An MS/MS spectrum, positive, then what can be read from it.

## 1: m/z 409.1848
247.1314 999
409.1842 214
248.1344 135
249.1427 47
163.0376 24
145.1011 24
Tentative composition C19H30NaO8+. Retention 273 s.
Assigned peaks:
- 409.1842 C19H30NaO8+ (precursor)
- 247.1314 C13H20NaO3+

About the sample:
Source given for the study: food metagenome
MS platform: maXis
Study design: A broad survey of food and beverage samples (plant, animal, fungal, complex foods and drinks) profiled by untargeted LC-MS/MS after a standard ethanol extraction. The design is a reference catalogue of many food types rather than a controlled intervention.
Setting: solid material, frozen
Material: Peach_raw
Method: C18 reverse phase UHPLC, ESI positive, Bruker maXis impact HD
Extract: ethanol-water (19:1)
Food category: food_source_plant
Study: GFOP - Food - Beverage - Data set 1
Tags: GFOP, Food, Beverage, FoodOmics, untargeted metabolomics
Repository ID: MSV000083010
